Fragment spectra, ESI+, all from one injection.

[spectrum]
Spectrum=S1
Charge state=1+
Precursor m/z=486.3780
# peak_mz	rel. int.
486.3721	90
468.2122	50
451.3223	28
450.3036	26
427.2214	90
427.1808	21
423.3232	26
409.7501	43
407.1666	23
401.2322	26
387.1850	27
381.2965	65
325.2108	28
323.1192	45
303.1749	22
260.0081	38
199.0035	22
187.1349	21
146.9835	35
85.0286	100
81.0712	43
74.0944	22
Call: Low-mass fragments fit 85.0286 C4H5O2+. tR 616 s.

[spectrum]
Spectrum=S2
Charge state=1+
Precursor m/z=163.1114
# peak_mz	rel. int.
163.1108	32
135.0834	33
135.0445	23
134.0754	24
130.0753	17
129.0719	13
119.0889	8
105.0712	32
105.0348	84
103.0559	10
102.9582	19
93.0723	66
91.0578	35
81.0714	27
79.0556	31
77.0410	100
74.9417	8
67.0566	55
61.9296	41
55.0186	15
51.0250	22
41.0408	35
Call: Ion C11H15O+, likely [M+H]+ of C11H14O; structure open. Some main peaks are unassigned, so the spectrum may be mixed. tR 614 s.

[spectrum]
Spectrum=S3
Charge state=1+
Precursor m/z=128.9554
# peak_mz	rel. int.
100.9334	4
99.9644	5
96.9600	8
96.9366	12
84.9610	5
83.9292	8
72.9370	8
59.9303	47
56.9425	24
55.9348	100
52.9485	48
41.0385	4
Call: Reads as inorganic or metal-containing ion. (p = 0.80). tR 610 s.

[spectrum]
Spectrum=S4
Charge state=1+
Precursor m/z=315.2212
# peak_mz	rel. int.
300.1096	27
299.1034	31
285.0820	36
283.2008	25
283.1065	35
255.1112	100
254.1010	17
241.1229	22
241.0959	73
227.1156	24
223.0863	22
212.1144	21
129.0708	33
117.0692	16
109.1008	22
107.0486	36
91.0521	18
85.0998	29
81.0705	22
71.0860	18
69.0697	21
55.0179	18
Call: Low-mass fragments fit 109.1008 C8H13+, 81.0705 C6H9+, 71.0860 C5H11+, 69.0697 C5H9+, 55.0179 C3H3O+. tR 626 s.

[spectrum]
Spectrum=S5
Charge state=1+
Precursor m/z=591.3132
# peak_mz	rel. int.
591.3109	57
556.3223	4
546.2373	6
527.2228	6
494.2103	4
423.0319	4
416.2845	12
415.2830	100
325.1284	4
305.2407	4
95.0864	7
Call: [M+Na]+ of C30H48O10; a weak lead is deoxycholic acid 3-glucuronide, CC(CCC(=O)O)C1CCC2C3CCC4CC(OC5OC(C(=O)O)C(O)C(O)C5O)CCC4(C)C3CC(O)C12C or something close to it. (p = 0.58). tR 621 s.
Fragment ions: 95.0864: C7H11+ | 325.1284: C16H21O7+ | 591.3109: C30H48NaO10+ precursor

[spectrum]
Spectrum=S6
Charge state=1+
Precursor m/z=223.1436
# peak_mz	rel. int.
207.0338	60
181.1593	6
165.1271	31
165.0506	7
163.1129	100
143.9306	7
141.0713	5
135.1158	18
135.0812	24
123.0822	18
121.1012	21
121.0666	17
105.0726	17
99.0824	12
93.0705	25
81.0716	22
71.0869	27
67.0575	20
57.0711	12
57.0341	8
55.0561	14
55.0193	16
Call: Best ion formula, uncertain: C12H19N2O2+. tR 613 s.

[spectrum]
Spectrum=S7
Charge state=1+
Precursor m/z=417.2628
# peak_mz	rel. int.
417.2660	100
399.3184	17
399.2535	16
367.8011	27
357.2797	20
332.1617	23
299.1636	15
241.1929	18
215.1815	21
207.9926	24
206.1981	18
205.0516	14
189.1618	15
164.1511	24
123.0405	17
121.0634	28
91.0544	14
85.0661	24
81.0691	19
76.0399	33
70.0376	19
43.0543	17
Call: Best ion formula, uncertain: C25H37O5+. tR 627 s.

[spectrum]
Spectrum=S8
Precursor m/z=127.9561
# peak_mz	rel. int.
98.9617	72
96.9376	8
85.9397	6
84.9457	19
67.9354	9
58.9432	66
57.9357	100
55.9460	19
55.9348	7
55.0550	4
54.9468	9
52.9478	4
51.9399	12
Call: Reads as inorganic or metal-containing ion. (p = 0.80). tR 628 s.

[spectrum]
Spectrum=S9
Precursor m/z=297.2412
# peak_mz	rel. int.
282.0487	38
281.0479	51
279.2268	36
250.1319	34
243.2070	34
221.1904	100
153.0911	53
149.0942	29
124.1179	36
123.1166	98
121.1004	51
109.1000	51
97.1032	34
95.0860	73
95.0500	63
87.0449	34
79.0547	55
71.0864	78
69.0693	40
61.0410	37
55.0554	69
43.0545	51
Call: Best ion formula, uncertain: C18H33O3+. (p = 0.87). tR 609 s.
Fragment ions: 43.0545: C3H7+ | 55.0554: C4H7+ | 69.0693: C5H9+ | 71.0864: C5H11+ | 79.0547: C6H7+ | 87.0449: C4H7O2+ | 95.0500: C6H7O+ | 95.0860: C7H11+ | 109.1000: C8H13+ | 121.1004: C9H13+ | 123.1166: C9H15+ | 153.0911: C9H13O2+ | 221.1904: C15H25O+

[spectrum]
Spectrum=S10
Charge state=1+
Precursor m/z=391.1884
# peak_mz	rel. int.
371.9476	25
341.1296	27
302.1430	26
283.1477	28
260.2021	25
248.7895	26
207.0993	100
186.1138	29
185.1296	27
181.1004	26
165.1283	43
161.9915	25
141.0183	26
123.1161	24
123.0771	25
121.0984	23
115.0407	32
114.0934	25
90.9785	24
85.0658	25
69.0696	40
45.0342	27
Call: Low-mass fragments fit 165.1283 C11H17O+, 123.1161 C9H15+, 85.0658 C5H9O+, 69.0696 C5H9+, 45.0342 C2H5O+. tR 625 s.

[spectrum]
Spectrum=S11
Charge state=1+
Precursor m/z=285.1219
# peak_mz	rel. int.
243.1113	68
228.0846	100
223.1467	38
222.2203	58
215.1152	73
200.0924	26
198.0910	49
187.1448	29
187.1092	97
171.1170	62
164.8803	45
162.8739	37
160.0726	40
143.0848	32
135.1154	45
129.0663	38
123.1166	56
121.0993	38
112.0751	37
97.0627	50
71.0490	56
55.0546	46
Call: Losses from the precursor: C2H2O to 243.1113, H3PO4 to 187.1448. Low-mass fragments fit 171.1170 C13H15+, 143.0848 C11H11+, 123.1166 C9H15+, 55.0546 C4H7+. tR 622 s.

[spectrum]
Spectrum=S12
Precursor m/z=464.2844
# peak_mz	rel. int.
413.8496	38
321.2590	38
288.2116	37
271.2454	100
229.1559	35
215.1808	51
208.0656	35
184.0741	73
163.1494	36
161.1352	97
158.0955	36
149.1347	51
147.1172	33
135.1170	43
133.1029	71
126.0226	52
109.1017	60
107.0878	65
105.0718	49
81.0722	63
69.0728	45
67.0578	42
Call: Low-mass fragments fit 147.1172 C11H15+, 135.1170 C10H15+, 109.1017 C8H13+. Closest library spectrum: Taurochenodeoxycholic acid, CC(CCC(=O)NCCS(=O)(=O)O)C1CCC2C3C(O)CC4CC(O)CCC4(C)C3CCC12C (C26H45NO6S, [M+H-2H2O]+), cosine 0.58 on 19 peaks; too weak to name it. tR 614 s.

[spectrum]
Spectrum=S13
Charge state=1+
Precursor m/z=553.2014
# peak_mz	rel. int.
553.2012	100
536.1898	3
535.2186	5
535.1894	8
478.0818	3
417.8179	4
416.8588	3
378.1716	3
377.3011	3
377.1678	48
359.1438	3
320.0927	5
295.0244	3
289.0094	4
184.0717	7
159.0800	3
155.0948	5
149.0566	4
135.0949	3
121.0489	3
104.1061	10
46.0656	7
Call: Losses from the precursor: H2O to 535.1894, C6H8O6 to 377.1678. Low-mass fragments fit 104.1061 C5H14NO+, 46.0656 C2H8N+. Candidate ion formulas, none certain: C29H33N2O7S+, score 0.20; C25H33N2O12+, score 0.14; C17H37N4O14S+, score 0.09. tR 611 s.

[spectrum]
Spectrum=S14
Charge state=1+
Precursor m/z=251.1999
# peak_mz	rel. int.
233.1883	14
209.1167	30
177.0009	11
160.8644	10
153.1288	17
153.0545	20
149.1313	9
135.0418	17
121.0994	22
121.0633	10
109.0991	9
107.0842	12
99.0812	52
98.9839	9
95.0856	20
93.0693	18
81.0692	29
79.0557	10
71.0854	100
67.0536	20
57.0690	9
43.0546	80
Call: Ion C16H27O2+, likely [M+H]+ of C16H26O2; structure open. (p = 0.70). tR 618 s.
Fragment ions: 43.0546: C3H7+ | 57.0690: C4H9+ | 67.0536: C5H7+ | 71.0854: C5H11+ | 81.0692: C6H9+ | 93.0693: C7H9+ | 95.0856: C7H11+ | 99.0812: C6H11O+ | 107.0842: C8H11+ | 149.1313: C11H17+ | 233.1883: C16H25O+
Chance of each structure for C16H26O2 [M+H]+: hexadeca-7,9-diene-6,11-dione, CCCCCC(=O)C=CC=CC(=O)CCCCC, p=0.11 | (6,6-dimethyl-2-bicyclo[3.1.1]hept-2-enyl)methyl hexanoate, CCCCCC(=O)OCC1=CCC2CC1C2(C)C, p=0.07 | something else, p=0.82

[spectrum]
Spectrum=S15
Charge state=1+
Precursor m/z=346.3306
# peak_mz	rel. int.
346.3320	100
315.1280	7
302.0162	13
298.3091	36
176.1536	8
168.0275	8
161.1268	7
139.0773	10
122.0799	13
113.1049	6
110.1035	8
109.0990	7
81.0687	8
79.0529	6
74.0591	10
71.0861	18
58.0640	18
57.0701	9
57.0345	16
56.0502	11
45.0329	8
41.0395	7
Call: Best ion formula, uncertain: C20H44NO3+. (p = 0.69). tR 622 s.
Fragment ions: 41.0395: C3H5+ | 45.0329: C2H5O+ | 56.0502: C3H6N+ | 57.0345: C3H5O+ | 57.0701: C4H9+ | 58.0640: C3H8N+ | 71.0861: C5H11+ | 74.0591: C3H8NO+ | 81.0687: C6H9+ | 122.0799: C4H12NO3+ | 298.3091: C19H40NO+ | 346.3320: C20H44NO3+ precursor
Chance of each structure for C20H40O3 [M+NH4]+: Glycol stearate, CCCCCCCCCCCCCCCCCC(=O)OCCO, p=0.30 | something else, p=0.70

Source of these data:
Organism: Homo sapiens
MS platform: 6545 Q-TOF LC/MS
Dose: 5 uL injection
Method: reversed-phase LC
Data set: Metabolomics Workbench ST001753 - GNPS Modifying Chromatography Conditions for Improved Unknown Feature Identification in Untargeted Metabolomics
